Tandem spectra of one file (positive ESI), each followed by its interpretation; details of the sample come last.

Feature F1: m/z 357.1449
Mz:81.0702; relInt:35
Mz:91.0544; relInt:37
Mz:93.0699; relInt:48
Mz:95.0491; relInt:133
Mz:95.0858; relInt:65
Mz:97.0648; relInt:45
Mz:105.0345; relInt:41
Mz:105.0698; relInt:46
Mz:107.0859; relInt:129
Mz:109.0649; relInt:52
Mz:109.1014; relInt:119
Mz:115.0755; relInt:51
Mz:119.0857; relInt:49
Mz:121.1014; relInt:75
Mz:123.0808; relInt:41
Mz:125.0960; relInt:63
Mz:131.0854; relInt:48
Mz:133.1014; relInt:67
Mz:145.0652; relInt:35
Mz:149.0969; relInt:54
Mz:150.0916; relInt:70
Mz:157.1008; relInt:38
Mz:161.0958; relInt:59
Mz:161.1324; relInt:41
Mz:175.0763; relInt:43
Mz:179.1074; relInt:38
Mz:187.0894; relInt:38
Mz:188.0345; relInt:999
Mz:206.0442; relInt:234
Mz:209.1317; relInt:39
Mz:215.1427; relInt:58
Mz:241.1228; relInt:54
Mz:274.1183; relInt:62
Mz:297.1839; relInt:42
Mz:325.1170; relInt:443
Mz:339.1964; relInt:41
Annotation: Ion formula probably C19H21N2O5+. This scan alone may not settle the call. Estimated probability 0.79. RT = 8.3 min.
Peak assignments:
241.1228 C16H17O2+
215.1427 C15H19O+
206.0442 C10H8NO4+
188.0345 C10H6NO3+
175.0763 C11H11O2+
161.1324 C12H17+
161.0958 C11H13O+
150.0916 C9H12NO+
149.0969 C10H13O+
133.1014 C10H13+
131.0854 C10H11+
125.0960 C8H13O+
123.0808 C8H11O+
121.1014 C9H13+
119.0857 C9H11+
115.0755 C6H11O2+
109.1014 C8H13+
109.0649 C7H9O+
107.0859 C8H11+
105.0698 C8H9+
105.0345 C7H5O+
97.0648 C6H9O+
95.0858 C7H11+
95.0491 C6H7O+
93.0699 C7H9+
Chance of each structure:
COC(Cc1ccccc1)OC(=O)C(C#N)=Cc1ccc(O)c(O)c1 as [M+NH4]+ 0.04
CN1C(=O)c2ccc(C(=O)N3CCC(C(=O)O)C4CCCC43)cc2C1=O as [M+H]+ 0.03
CN1C(=O)c2ccc(C(=O)N3C(C(=O)O)CC4CCCCC43)cc2C1=O as [M+H]+ 0.03
not listed 0.90

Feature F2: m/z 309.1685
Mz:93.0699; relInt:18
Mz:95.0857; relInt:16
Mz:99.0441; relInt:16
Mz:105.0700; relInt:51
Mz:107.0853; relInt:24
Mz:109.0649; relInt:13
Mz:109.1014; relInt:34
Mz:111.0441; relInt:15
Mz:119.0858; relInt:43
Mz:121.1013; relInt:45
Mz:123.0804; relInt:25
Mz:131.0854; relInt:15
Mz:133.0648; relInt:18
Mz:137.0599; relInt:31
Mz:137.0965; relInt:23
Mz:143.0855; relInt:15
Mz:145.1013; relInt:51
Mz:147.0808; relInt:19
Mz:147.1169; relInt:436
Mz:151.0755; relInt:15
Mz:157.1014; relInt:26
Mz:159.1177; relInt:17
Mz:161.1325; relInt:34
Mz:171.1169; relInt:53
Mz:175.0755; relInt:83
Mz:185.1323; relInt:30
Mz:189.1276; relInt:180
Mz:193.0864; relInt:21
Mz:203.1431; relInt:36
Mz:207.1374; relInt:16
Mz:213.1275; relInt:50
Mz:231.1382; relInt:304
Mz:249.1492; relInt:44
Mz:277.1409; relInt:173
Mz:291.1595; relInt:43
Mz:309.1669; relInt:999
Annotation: Ion formula probably C15H26NaO5+. Estimated probability 0.64. RT = 8.3 min.
Peak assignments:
309.1669 C15H26NaO5+ (precursor)
277.1409 C14H22NaO4+
249.1492 C15H21O3+
231.1382 C15H19O2+
213.1275 C15H17O+
203.1431 C14H19O+
189.1276 C13H17O+
185.1323 C14H17+
171.1169 C13H15+
161.1325 C12H17+
157.1014 C12H13+
147.1169 C11H15+
147.0808 C10H11O+
145.1013 C11H13+
137.0965 C9H13O+
137.0599 C8H9O2+
133.0648 C9H9O+
123.0804 C8H11O+
121.1013 C9H13+
119.0858 C9H11+
109.1014 C8H13+
107.0853 C8H11+
105.0700 C8H9+
93.0699 C7H9+

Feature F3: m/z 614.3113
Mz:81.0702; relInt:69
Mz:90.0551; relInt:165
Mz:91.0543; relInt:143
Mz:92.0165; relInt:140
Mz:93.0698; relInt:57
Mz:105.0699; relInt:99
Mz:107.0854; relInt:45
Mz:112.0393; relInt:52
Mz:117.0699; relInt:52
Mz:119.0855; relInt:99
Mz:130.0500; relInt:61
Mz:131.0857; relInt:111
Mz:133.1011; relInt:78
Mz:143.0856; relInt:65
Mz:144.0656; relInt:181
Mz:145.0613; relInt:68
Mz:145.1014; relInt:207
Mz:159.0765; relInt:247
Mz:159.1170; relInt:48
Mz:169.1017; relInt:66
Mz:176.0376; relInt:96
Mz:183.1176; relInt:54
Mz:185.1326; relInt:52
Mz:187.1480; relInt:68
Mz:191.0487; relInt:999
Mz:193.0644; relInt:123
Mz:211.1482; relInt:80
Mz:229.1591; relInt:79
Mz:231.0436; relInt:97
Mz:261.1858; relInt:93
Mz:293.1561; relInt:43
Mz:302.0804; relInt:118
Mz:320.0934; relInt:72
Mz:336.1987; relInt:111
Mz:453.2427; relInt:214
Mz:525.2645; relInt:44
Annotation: Ion formula probably C29H48N3O9S+. Estimated probability 0.79. RT = 8.3 min.
Peak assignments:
525.2645 C26H41N2O7S+
453.2427 C23H37N2O5S+
336.1987 C19H30NO2S+
302.0804 C11H16N3O5S+
261.1858 C17H25O2+
229.1591 C16H21O+
211.1482 C16H19+
187.1480 C14H19+
185.1326 C14H17+
183.1176 C14H15+
176.0376 C6H10NO3S+
169.1017 C13H13+
159.1170 C12H15+
159.0765 C6H11N2O3+
145.1014 C11H13+
145.0613 C5H9N2O3+
144.0656 C6H10NO3+
143.0856 C11H11+
133.1011 C10H13+
131.0857 C10H11+
130.0500 C5H8NO3+
119.0855 C9H11+
117.0699 C9H9+
112.0393 C5H6NO2+
107.0854 C8H11+
105.0699 C8H9+
93.0698 C7H9+
92.0165 C2H6NOS+
91.0543 C7H7+
90.0551 C3H8NO2+
81.0702 C6H9+

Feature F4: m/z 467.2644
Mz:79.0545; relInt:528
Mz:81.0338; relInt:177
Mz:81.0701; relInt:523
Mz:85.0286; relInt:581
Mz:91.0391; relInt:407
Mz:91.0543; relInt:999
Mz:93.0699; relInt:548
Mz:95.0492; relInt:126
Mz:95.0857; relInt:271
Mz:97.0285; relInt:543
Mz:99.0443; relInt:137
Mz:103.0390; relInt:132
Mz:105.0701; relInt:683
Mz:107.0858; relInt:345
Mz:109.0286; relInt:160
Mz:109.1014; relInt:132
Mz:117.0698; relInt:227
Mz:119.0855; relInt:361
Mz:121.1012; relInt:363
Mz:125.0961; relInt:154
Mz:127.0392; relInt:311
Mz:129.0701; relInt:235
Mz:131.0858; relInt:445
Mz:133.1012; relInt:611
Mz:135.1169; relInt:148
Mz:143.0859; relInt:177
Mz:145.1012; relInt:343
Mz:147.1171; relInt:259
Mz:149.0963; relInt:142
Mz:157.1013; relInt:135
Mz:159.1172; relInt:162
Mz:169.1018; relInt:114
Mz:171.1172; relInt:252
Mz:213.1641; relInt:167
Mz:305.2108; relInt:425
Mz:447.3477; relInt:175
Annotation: Likely the lipid MGMG 16:4 (C25H40O9, [M+H-H2O]+). Estimated probability 0.78. RT = 8.4 min.
Peak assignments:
305.2108 C19H29O3+
213.1641 C16H21+
171.1172 C13H15+
169.1018 C13H13+
159.1172 C12H15+
157.1013 C12H13+
149.0963 C10H13O+
147.1171 C11H15+
145.1012 C11H13+
143.0859 C11H11+
135.1169 C10H15+
133.1012 C10H13+
131.0858 C10H11+
129.0701 C10H9+
127.0392 C6H7O3+
125.0961 C8H13O+
121.1012 C9H13+
119.0855 C9H11+
117.0698 C9H9+
109.1014 C8H13+
109.0286 C6H5O2+
107.0858 C8H11+
105.0701 C8H9+
103.0390 C4H7O3+
99.0443 C5H7O2+
97.0285 C5H5O2+
95.0857 C7H11+
95.0492 C6H7O+
93.0699 C7H9+
91.0543 C7H7+
91.0391 C3H7O3+
85.0286 C4H5O2+
81.0701 C6H9+
81.0338 C5H5O+
79.0545 C6H7+

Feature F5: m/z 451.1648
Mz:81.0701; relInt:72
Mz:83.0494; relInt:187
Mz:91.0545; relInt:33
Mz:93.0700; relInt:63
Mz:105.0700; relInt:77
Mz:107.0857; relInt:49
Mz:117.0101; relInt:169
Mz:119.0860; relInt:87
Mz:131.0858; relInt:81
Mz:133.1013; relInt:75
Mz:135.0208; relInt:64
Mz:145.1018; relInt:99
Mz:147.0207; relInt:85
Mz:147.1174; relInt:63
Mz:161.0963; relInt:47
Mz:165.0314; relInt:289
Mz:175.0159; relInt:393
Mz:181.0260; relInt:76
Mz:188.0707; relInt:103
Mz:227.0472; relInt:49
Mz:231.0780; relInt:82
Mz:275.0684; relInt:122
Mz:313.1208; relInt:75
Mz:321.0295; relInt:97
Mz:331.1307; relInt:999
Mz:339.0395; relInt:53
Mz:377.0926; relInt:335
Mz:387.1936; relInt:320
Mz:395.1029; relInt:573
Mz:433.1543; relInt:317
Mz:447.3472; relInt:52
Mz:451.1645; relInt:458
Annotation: Ion formula probably C19H33O8P2+. Estimated probability 0.61. RT = 8.4 min.
Peak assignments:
451.1645 C19H33O8P2+ (precursor)
433.1543 C19H31O7P2+
395.1029 C15H25O8P2+
377.0926 C15H23O7P2+
339.0395 C11H17O8P2+
321.0295 C11H15O7P2+
313.1208 C15H22O5P+
231.0780 C10H16O4P+
227.0472 C10H12O4P+
181.0260 C5H10O5P+
175.0159 C6H8O4P+
165.0314 C5H10O4P+
161.0963 C11H13O+
147.1174 C11H15+
147.0207 C5H8O3P+
145.1018 C11H13+
135.0208 C4H8O3P+
133.1013 C10H13+
131.0858 C10H11+
119.0860 C9H11+
107.0857 C8H11+
105.0700 C8H9+
93.0700 C7H9+
83.0494 C5H7O+
81.0701 C6H9+

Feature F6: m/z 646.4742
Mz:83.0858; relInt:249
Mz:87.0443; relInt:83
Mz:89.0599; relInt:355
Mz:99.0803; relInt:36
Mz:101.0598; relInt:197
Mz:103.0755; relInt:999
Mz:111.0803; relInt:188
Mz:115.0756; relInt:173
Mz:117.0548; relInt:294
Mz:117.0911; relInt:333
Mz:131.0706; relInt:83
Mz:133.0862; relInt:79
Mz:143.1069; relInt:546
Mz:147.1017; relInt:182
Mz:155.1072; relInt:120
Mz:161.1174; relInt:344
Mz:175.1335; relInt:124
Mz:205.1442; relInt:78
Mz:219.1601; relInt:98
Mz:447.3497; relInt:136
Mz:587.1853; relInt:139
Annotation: Ion C31H68NO12+, likely [M+NH4]+ of C31H64O12; structure open. Estimated probability 0.80. RT = 8.4 min.
Peak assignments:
219.1601 C11H23O4+
205.1442 C10H21O4+
175.1335 C9H19O3+
161.1174 C8H17O3+
155.1072 C9H15O2+
147.1017 C7H15O3+
143.1069 C8H15O2+
133.0862 C6H13O3+
131.0706 C6H11O3+
117.0911 C6H13O2+
117.0548 C5H9O3+
115.0756 C6H11O2+
111.0803 C7H11O+
103.0755 C5H11O2+
101.0598 C5H9O2+
89.0599 C4H9O2+
87.0443 C4H7O2+
83.0858 C6H11+

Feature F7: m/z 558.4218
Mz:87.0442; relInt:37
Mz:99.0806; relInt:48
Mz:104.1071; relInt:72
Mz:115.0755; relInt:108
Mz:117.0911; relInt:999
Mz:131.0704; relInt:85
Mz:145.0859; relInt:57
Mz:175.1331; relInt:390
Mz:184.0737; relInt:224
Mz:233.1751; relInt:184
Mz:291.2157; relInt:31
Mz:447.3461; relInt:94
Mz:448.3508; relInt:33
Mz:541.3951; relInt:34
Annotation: [M+NH4]+ of C27H56O10; best candidate, uncertain: PPG (9), CC(O)COC(C)COC(C)COC(C)COC(C)COC(C)COC(C)COC(C)COC(C)CO. Estimated probability 0.65. RT = 8.5 min.
Peak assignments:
233.1751 C12H25O4+
184.0737 C9H12O4+•
175.1331 C9H19O3+
145.0859 C7H13O3+
131.0704 C6H11O3+
117.0911 C6H13O2+
115.0755 C6H11O2+
99.0806 C6H11O+
Chance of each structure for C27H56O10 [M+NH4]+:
PPG (9), CC(O)COC(C)COC(C)COC(C)COC(C)COC(C)COC(C)COC(C)COC(C)CO 0.65
not listed 0.35

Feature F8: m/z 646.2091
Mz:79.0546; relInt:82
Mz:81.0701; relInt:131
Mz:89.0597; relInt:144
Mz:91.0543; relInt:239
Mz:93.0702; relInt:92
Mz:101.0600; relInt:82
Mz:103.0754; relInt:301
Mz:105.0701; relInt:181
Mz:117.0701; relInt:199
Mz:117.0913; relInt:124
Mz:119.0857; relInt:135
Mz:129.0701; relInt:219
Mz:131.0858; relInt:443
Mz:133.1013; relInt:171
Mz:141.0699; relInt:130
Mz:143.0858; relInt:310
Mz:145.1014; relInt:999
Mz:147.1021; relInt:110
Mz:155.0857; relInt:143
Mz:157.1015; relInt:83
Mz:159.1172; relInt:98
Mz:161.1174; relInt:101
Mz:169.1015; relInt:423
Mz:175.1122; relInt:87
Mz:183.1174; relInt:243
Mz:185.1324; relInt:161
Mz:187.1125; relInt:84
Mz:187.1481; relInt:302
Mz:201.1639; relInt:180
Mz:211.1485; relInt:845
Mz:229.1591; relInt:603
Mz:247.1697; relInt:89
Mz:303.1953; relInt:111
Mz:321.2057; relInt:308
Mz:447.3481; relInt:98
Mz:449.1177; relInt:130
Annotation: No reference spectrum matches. Candidate ion formulas, none certain: C26H36N3O16+, score 0.31. Low-mass fragments fit 169.1015 C13H13+, 161.1174 C8H17O3+, 159.1172 C12H15+, 157.1015 C12H13+, 155.0857 C12H11+, 147.1021 C7H15O3+, 145.1014 C11H13+, 143.0858 C11H11+, 141.0699 C11H9+, 133.1013 C10H13+, 131.0858 C10H11+, 129.0701 C10H9+, 119.0857 C9H11+, 117.0913 C6H13O2+, 117.0701 C9H9+, 105.0701 C8H9+, 103.0754 C5H11O2+, 101.0600 C5H9O2+, 93.0702 C7H9+, 91.0543 C7H7+, 89.0597 C4H9O2+, 81.0701 C6H9+, 79.0546 C6H7+. Commonly read as 91.0543 (benzyl or tropylium), though other structures fit. RT = 8.5 min

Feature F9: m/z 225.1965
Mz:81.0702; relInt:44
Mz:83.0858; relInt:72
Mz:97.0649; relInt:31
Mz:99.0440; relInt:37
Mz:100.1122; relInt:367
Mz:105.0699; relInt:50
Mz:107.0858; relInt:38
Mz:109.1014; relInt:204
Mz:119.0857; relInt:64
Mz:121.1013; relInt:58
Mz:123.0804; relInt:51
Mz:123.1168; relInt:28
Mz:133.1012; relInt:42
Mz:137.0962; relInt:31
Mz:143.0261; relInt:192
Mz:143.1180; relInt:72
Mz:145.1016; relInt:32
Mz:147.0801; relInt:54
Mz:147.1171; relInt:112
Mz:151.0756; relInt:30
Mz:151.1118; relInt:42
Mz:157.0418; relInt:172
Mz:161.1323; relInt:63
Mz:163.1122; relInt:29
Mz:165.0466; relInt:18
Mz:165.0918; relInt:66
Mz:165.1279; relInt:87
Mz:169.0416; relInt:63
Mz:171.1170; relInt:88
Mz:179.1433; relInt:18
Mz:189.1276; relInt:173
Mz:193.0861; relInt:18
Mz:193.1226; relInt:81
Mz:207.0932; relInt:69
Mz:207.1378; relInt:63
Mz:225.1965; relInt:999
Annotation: [M+H]+ of C13H24N2O; best candidate, uncertain: Dicyclohexylurea, O=C(NC1CCCCC1)NC1CCCCC1. This scan alone may not settle the call. Estimated probability 0.66. RT = 8.5 min.
Peak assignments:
225.1965 C13H25N2O+ (precursor)
179.1433 C12H19O+
165.1279 C11H17O+
161.1323 C12H17+
151.1118 C10H15O+
147.1171 C11H15+
143.1180 C7H15N2O+
137.0962 C9H13O+
133.1012 C10H13+
123.1168 C9H15+
123.0804 C8H11O+
121.1013 C9H13+
119.0857 C9H11+
109.1014 C8H13+
107.0858 C8H11+
105.0699 C8H9+
100.1122 C6H14N+
97.0649 C6H9O+
83.0858 C6H11+
81.0702 C6H9+
Chance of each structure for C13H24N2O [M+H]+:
Dicyclohexylurea, O=C(NC1CCCCC1)NC1CCCCC1 0.66
not listed 0.34

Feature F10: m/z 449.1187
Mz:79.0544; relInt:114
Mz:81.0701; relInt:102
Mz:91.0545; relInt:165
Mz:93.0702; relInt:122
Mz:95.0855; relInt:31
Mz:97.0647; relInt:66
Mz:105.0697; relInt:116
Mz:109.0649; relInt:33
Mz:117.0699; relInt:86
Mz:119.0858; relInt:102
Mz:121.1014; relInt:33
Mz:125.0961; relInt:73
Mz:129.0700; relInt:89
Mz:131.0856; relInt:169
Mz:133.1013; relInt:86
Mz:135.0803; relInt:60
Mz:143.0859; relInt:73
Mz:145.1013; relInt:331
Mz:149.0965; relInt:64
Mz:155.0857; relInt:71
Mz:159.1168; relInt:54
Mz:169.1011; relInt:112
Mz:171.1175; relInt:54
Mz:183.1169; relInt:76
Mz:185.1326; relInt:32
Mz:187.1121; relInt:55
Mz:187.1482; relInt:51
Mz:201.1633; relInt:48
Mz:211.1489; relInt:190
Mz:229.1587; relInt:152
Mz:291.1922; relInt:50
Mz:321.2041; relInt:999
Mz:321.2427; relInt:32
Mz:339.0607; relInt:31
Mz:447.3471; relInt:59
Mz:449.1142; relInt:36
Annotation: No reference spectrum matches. No formula scored well. Low-mass fragments fit 171.1175 C13H15+, 169.1011 C13H13+, 159.1168 C12H15+, 155.0857 C12H11+, 149.0965 C10H13O+, 145.1013 C11H13+, 143.0859 C11H11+, 135.0803 C9H11O+, 133.1013 C10H13+, 131.0856 C10H11+, 129.0700 C10H9+, 125.0961 C8H13O+, 119.0858 C9H11+, 117.0699 C9H9+, 105.0697 C8H9+, 97.0647 C6H9O+, 93.0702 C7H9+, 91.0545 C7H7+, 81.0701 C6H9+, 79.0544 C6H7+. Commonly read as 91.0545 (benzyl or tropylium), though other structures fit. RT = 8.5 min

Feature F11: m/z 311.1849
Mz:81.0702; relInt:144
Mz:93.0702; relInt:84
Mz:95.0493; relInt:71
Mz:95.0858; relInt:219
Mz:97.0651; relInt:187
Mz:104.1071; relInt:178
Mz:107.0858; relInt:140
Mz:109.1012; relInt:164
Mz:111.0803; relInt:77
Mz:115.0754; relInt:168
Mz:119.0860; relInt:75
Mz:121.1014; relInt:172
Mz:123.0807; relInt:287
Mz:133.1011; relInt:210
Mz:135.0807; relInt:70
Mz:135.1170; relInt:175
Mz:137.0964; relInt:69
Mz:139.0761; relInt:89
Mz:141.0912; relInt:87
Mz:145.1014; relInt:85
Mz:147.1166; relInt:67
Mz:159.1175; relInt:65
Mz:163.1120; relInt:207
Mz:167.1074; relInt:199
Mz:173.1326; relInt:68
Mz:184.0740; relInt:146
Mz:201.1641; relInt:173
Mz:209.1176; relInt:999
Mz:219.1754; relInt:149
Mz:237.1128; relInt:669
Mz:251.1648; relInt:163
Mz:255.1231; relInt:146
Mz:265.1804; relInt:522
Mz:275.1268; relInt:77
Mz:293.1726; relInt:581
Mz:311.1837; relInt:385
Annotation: Ion C17H27O5+, likely [M+H]+ of C17H26O5; structure open. Estimated probability 0.84. RT = 8.5 min.
Peak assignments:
311.1837 C17H27O5+ (precursor)
265.1804 C16H25O3+
255.1231 C13H19O5+
251.1648 C15H23O3+
237.1128 C13H17O4+
219.1754 C15H23O+
209.1176 C12H17O3+
201.1641 C15H21+
184.0740 C9H12O4+•
173.1326 C13H17+
167.1074 C10H15O2+
163.1120 C11H15O+
159.1175 C12H15+
147.1166 C11H15+
145.1014 C11H13+
141.0912 C8H13O2+
139.0761 C8H11O2+
137.0964 C9H13O+
135.1170 C10H15+
135.0807 C9H11O+
133.1011 C10H13+
123.0807 C8H11O+
121.1014 C9H13+
119.0860 C9H11+
115.0754 C6H11O2+
111.0803 C7H11O+
109.1012 C8H13+
107.0858 C8H11+
97.0651 C6H9O+
95.0858 C7H11+
95.0493 C6H7O+
93.0702 C7H9+
81.0702 C6H9+

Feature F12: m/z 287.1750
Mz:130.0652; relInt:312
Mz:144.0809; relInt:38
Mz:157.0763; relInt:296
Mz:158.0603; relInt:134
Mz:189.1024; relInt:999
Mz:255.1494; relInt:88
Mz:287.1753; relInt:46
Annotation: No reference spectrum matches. Candidate ion formulas, none certain: C17H23N2O2+, score 0.77. If right, neutral C17H22N2O2, [M+H]+. Under C17H23N2O2+: main product ions: 255.1494 C16H19N2O+, 189.1024 C11H13N2O+, 158.0603 C10H8NO+, 157.0763 C10H9N2+, 130.0652 C9H8N+. RT = 8.5 min

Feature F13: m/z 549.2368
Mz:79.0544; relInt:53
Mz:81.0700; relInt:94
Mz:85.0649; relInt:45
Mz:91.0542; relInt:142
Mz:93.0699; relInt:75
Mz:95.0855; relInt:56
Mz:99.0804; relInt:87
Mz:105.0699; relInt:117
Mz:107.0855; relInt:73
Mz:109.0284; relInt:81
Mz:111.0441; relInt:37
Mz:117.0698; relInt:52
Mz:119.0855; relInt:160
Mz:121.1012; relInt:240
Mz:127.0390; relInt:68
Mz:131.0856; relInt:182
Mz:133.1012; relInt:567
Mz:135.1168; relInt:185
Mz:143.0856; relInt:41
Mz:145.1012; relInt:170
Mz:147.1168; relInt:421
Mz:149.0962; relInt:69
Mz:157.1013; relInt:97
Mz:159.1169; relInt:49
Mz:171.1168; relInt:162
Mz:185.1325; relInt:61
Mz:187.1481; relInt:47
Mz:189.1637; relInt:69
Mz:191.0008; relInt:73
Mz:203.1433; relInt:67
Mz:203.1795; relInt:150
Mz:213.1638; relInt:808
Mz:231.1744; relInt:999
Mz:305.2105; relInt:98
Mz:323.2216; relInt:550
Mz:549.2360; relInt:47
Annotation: A weak lead: SQMG 16:4, C25H40O11S, [M+H]+. Estimated probability 0.68. RT = 8.5 min.
Peak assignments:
549.2360 C25H41O11S+ (precursor)
323.2216 C19H31O4+
305.2105 C19H29O3+
231.1744 C16H23O+
213.1638 C16H21+
203.1795 C15H23+
203.1433 C14H19O+
191.0008 C6H7O5S+
189.1637 C14H21+
187.1481 C14H19+
185.1325 C14H17+
171.1168 C13H15+
159.1169 C12H15+
157.1013 C12H13+
149.0962 C10H13O+
147.1168 C11H15+
145.1012 C11H13+
143.0856 C11H11+
135.1168 C10H15+
133.1012 C10H13+
131.0856 C10H11+
127.0390 C6H7O3+
121.1012 C9H13+
119.0855 C9H11+
117.0698 C9H9+
109.0284 C6H5O2+
107.0855 C8H11+
105.0699 C8H9+
99.0804 C6H11O+
95.0855 C7H11+
93.0699 C7H9+
91.0542 C7H7+
85.0649 C5H9O+
81.0700 C6H9+
79.0544 C6H7+

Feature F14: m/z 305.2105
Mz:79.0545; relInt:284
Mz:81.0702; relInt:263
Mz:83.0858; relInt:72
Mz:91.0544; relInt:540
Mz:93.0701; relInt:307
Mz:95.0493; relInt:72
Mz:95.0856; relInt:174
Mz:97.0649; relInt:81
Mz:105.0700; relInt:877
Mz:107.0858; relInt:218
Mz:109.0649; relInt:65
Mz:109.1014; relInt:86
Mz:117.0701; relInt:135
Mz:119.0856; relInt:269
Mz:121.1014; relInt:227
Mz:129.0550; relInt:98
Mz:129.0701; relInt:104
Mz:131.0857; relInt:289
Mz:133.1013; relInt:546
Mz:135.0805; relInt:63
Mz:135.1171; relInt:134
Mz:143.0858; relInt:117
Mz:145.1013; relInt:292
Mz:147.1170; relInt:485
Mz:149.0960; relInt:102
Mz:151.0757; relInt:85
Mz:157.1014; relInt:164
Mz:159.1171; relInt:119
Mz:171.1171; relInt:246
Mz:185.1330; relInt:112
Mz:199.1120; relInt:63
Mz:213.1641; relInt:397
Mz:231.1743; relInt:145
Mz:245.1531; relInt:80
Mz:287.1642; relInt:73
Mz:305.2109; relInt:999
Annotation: A weak lead: MG 16:4, C19H30O4, [M+H-H2O]+. Estimated probability 0.63. RT = 8.6 min.
Peak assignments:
305.2109 C19H29O3+ (precursor)
245.1531 C16H21O2+
231.1743 C16H23O+
213.1641 C16H21+
185.1330 C14H17+
171.1171 C13H15+
159.1171 C12H15+
157.1014 C12H13+
151.0757 C9H11O2+
149.0960 C10H13O+
147.1170 C11H15+
145.1013 C11H13+
143.0858 C11H11+
135.1171 C10H15+
135.0805 C9H11O+
133.1013 C10H13+
131.0857 C10H11+
129.0701 C10H9+
129.0550 C6H9O3+
121.1014 C9H13+
119.0856 C9H11+
117.0701 C9H9+
109.1014 C8H13+
109.0649 C7H9O+
107.0858 C8H11+
105.0700 C8H9+
97.0649 C6H9O+
95.0856 C7H11+
95.0493 C6H7O+
93.0701 C7H9+
91.0544 C7H7+
83.0858 C6H11+
81.0702 C6H9+
79.0545 C6H7+

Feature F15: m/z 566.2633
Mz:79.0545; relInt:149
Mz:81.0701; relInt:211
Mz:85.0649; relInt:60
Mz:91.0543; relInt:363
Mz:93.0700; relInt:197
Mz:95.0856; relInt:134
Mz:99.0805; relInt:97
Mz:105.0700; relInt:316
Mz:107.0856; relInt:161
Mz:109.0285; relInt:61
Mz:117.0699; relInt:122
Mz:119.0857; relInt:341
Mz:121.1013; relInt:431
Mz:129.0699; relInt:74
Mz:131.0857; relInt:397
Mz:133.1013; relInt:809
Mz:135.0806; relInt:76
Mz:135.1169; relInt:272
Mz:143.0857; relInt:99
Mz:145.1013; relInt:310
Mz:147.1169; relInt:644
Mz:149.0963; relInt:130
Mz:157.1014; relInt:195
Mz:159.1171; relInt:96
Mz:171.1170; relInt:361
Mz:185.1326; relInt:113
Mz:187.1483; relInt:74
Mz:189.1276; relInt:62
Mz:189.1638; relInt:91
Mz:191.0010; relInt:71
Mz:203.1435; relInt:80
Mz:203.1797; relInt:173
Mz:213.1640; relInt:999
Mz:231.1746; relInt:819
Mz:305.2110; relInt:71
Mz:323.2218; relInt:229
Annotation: A weak lead: SQMG 16:4, C25H40O11S, [M+NH4]+. Estimated probability 0.56. RT = 8.6 min.
Peak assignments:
323.2218 C19H31O4+
305.2110 C19H29O3+
231.1746 C16H23O+
213.1640 C16H21+
203.1797 C15H23+
203.1435 C14H19O+
191.0010 C6H7O5S+
189.1638 C14H21+
189.1276 C13H17O+
187.1483 C14H19+
185.1326 C14H17+
171.1170 C13H15+
159.1171 C12H15+
157.1014 C12H13+
149.0963 C10H13O+
147.1169 C11H15+
145.1013 C11H13+
143.0857 C11H11+
135.1169 C10H15+
135.0806 C9H11O+
133.1013 C10H13+
131.0857 C10H11+
129.0699 C10H9+
121.1013 C9H13+
119.0857 C9H11+
117.0699 C9H9+
109.0285 C6H5O2+
107.0856 C8H11+
105.0700 C8H9+
99.0805 C6H11O+
95.0856 C7H11+
93.0700 C7H9+
91.0543 C7H7+
85.0649 C5H9O+
81.0701 C6H9+
79.0545 C6H7+

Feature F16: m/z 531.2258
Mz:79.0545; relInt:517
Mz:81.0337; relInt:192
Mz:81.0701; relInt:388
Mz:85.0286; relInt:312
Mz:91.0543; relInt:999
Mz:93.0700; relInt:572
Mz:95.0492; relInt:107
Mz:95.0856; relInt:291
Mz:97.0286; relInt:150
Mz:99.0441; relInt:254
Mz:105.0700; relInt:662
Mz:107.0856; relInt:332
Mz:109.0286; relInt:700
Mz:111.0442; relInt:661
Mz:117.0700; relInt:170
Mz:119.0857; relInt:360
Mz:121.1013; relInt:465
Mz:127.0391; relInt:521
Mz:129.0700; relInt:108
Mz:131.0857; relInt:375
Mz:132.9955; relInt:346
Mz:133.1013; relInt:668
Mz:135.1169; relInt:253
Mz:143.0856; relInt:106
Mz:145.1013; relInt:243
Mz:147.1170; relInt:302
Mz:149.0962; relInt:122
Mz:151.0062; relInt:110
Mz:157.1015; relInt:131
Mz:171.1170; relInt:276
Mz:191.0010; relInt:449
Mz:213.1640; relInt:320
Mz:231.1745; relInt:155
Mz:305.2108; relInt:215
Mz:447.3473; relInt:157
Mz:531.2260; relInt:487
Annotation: Ion formula probably C25H39O10S+. This ion alone may not settle the call. Estimated probability 0.79. RT = 8.6 min.
Peak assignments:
531.2260 C25H39O10S+ (precursor)
305.2108 C19H29O3+
231.1745 C16H23O+
213.1640 C16H21+
191.0010 C6H7O5S+
171.1170 C13H15+
157.1015 C12H13+
151.0062 C4H7O4S+
149.0962 C10H13O+
147.1170 C11H15+
145.1013 C11H13+
143.0856 C11H11+
135.1169 C10H15+
133.1013 C10H13+
132.9955 C4H5O3S+
131.0857 C10H11+
129.0700 C10H9+
127.0391 C6H7O3+
121.1013 C9H13+
119.0857 C9H11+
117.0700 C9H9+
111.0442 C6H7O2+
109.0286 C6H5O2+
107.0856 C8H11+
105.0700 C8H9+
99.0441 C5H7O2+
97.0286 C5H5O2+
95.0856 C7H11+
95.0492 C6H7O+
93.0700 C7H9+
91.0543 C7H7+
85.0286 C4H5O2+
81.0701 C6H9+
81.0337 C5H5O+
79.0545 C6H7+

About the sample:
Organism or sample type: Pseudo-nitzschia galaxiae
Mass spectrometer: Q-Exactive
Preparation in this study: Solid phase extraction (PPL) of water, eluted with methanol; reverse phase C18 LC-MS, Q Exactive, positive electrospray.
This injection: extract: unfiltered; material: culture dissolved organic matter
Project: Pseudonitzschia Metabolomes
